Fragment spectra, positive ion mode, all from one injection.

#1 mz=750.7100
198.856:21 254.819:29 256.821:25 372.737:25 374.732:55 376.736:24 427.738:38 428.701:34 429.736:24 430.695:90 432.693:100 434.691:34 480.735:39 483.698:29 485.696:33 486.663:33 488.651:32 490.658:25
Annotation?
Best ion formula, uncertain: C51H92NO2+. Some main peaks are unassigned, so the spectrum may be mixed. Retention time: 12.3 min.

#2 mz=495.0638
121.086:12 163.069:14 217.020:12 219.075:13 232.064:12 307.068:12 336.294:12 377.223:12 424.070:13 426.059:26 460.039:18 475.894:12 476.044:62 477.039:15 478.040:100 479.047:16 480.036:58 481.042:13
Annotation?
Mass differences fit NH3 to 478.040. No confident formula. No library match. Retention time: 7.2 min.

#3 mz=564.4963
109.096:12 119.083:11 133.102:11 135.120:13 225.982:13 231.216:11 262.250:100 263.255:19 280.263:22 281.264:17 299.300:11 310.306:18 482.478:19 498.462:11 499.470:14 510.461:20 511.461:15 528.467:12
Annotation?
No confident formula. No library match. Retention time: 10.1 min.

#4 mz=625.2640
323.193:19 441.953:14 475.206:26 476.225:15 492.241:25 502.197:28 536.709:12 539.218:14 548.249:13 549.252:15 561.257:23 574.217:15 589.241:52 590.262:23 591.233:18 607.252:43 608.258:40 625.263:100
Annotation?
Best ion formula, uncertain: C35H37N4O7+. Retention time: 7.5 min.
Assigned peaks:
  476.225 = C32H30NO3+
  502.197 = C28H28N3O6+
  539.218 = C32H31N2O6+
  549.252 = C33H33N4O4+
  589.241 = C35H33N4O5+
  607.252 = C35H35N4O6+
  625.263 = C35H37N4O7+ (precursor)

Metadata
Source: Porites
Instrument: maXis
Study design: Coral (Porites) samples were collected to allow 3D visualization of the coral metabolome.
Material: coral tissue
Study: 3D Coral Metabolomics
Tags: coral
